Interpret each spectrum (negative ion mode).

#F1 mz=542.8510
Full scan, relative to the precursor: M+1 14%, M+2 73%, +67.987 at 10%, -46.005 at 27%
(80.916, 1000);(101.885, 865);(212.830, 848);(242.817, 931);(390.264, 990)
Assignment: Likely inorganic or metal-containing ion. Elutes at 8.1 min. Collision energy 30.

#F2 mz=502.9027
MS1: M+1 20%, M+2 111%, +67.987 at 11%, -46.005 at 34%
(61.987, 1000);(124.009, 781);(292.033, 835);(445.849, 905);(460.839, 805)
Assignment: Likely inorganic or metal-containing ion. Elutes at 8.2 min. Collision energy 30.

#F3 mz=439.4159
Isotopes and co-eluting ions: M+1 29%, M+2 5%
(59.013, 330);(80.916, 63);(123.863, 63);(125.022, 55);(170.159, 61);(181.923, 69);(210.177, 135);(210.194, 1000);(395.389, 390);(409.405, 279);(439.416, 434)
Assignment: Ion formula probably C28H55O3-. Elutes at 8.4 min. Collision energy 30.

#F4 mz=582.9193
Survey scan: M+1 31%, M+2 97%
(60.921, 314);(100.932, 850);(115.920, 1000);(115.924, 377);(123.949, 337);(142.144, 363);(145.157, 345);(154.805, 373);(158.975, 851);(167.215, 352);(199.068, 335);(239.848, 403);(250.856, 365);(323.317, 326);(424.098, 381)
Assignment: Likely inorganic or metal-containing ion. Elutes at 8.3 min. Collision energy 30.

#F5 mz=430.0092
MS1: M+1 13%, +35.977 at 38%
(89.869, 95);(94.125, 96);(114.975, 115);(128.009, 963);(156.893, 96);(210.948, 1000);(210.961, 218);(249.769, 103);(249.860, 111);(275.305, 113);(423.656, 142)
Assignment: Likely inorganic or metal-containing ion. Elutes at 8.4 min. Collision energy 30.

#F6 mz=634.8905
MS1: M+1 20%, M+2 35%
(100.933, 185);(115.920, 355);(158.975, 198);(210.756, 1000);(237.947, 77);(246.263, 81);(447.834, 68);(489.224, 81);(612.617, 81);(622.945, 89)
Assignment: Likely inorganic or metal-containing ion. Elutes at 8.1 min. Collision energy 30.

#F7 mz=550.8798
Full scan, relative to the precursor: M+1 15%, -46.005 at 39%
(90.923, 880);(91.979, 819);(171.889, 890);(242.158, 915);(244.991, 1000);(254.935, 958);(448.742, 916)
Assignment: Likely inorganic or metal-containing ion. Elutes at 8.3 min. Collision energy 30.

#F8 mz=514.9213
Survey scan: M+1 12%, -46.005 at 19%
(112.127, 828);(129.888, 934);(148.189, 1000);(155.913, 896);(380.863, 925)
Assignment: Likely inorganic or metal-containing ion. Elutes at 8.2 min. Collision energy 30.

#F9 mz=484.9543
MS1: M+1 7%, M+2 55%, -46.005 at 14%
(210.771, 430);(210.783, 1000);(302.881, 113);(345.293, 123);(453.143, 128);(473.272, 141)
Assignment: Ion formula probably C18H19Br2N2O2S-. Much of the strong signal is not assigned to this ion. Elutes at 8.3 min. Collision energy 30.

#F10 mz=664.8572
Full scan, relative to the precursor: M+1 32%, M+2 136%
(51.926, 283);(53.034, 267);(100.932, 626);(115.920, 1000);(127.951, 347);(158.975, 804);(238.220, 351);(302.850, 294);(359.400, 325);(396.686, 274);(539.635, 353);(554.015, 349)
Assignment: Likely inorganic or metal-containing ion. Elutes at 8.4 min. Collision energy 30.

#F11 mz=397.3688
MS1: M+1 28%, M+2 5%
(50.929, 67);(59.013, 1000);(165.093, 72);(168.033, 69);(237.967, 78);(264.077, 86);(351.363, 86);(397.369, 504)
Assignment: Ion formula probably C25H49O3-. Elutes at 8.1 min. Collision energy 30.

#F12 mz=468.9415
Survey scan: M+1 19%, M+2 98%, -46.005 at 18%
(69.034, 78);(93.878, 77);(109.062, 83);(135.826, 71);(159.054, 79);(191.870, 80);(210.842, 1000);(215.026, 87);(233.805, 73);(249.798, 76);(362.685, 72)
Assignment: Likely inorganic or metal-containing ion. Elutes at 8.2 min. Collision energy 30.

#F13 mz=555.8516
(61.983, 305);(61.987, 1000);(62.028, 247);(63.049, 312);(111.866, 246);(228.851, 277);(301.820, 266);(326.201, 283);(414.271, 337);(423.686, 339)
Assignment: Likely inorganic or metal-containing ion. Elutes at 8.2 min. Collision energy 30.

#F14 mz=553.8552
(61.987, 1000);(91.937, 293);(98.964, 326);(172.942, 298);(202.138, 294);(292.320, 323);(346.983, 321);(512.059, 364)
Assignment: Likely inorganic or metal-containing ion. Elutes at 8.3 min. Collision energy 30.

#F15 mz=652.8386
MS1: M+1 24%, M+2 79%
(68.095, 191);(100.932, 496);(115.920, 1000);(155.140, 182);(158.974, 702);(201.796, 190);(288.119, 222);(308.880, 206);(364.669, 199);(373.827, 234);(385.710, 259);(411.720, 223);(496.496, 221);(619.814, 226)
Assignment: Likely inorganic or metal-containing ion. Elutes at 8.4 min. Collision energy 30.

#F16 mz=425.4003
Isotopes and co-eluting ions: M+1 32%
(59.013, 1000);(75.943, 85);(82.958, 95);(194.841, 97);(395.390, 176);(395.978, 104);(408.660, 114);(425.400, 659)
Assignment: Ion formula probably C27H53O3-. Elutes at 8.2 min. Collision energy 30.

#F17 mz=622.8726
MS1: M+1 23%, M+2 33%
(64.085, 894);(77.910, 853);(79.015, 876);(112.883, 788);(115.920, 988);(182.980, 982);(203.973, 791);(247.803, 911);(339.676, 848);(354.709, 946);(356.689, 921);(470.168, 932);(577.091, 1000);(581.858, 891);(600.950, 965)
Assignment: Likely inorganic or metal-containing ion. Elutes at 8.0 min. Collision energy 30.

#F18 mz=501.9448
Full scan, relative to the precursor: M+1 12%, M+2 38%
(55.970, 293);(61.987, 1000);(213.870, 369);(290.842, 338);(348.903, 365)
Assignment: Likely inorganic or metal-containing ion. Elutes at 8.1 min. Collision energy 30.

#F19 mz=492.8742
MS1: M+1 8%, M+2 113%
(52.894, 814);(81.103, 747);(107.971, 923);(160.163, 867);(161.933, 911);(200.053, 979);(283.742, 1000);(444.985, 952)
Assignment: Likely inorganic or metal-containing ion. Elutes at 8.2 min. Collision energy 30.

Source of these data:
Mass spectrometer: Thermo Q Exactive HF-X Orbitrap
Study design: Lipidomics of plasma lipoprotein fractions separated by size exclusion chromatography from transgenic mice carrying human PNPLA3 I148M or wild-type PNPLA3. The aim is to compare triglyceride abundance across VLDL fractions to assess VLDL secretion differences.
Method: reversed phase C30, polarity switching
Run type: pooled QC
Run details: chromatography: Reversed phase; Thermo Accucore C30 (150 x 2.1 mm, 2.6 µm); material: Blood (plasma); sec fraction: QC Pool
Project: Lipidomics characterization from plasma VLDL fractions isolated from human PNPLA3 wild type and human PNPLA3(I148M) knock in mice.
